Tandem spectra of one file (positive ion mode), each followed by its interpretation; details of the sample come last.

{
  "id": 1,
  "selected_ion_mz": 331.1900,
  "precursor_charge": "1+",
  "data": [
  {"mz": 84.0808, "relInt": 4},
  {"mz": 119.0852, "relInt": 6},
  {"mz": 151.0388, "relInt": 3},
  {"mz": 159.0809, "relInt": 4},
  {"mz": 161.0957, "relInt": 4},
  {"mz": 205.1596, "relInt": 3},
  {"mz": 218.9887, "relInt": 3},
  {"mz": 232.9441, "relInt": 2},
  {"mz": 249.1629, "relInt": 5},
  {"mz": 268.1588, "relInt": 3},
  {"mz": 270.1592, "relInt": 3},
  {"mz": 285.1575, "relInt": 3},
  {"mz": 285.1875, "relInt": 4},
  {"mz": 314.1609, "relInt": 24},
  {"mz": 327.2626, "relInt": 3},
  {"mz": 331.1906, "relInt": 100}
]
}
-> Fragments with one fitting formula: 119.0852 C9H11+, 84.0808 C5H10N+. Often a marker: 84.0808 (lysine or pipecolate immonium); isomers are possible. Eluted at 2.9 min.

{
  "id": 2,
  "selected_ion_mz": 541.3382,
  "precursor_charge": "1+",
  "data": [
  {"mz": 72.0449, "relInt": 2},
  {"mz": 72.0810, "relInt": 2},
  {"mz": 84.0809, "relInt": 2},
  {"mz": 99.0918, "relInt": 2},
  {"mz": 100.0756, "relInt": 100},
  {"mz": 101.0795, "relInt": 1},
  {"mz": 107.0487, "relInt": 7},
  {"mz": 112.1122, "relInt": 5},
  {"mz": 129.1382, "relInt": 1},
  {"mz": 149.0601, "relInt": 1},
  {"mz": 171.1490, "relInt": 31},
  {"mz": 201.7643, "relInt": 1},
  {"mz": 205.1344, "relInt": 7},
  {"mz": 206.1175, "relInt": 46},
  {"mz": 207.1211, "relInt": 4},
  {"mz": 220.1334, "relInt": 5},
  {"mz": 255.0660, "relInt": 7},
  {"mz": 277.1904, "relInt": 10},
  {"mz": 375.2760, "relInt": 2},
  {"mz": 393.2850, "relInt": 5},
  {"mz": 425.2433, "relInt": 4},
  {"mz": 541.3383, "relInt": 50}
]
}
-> C30H45N4O5+; most likely C30H44N4O5 as [M+H]+. No structure assigned. Eluted at 2.9 min.
Ranked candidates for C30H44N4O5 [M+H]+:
- CC(=O)NCCCNCCCCN(CCCNC(=O)CCc1ccc(O)cc1)C(=O)CCc1ccc(O)cc1 (in silico), p=0.20
- something else, p=0.80
Annotated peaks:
- 100.0756 C5H10NO+
- 107.0487 C7H7O+
- 112.1122 C7H14N+
- 171.1490 C9H19N2O+
- 206.1175 C12H16NO2+
- 220.1334 C13H18NO2+
- 277.1904 C16H25N2O2+
- 393.2850 C21H37N4O3+
- 425.2433 C25H33N2O4+
- 541.3383 precursor

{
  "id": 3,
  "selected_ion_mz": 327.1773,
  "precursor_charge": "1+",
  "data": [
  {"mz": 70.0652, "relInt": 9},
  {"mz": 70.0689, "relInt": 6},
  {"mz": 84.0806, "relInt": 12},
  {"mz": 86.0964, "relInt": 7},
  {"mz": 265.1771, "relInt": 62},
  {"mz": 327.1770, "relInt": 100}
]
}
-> Fragments with one fitting formula: 86.0964 C5H12N+, 84.0806 C5H10N+, 70.0652 C4H8N+. Often a marker: 84.0806 (lysine or pipecolate immonium), 70.0652 (proline immonium); isomers are possible. Eluted at 2.9 min.

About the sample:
Species: Mus musculus
Acquired on: Q Exactive
This injection: treatment: MV; material: stool; sleep: ad libitum; extract: methanol-water (1:1); method: C18 reverse phase, positive mode, Q Exactive; strain: C57BL/6N; latitude and longitude as deposited: 42.06 N, 87.67 W; time: pre sleep deprivation
Study: ONR Primary - Stool
Accession: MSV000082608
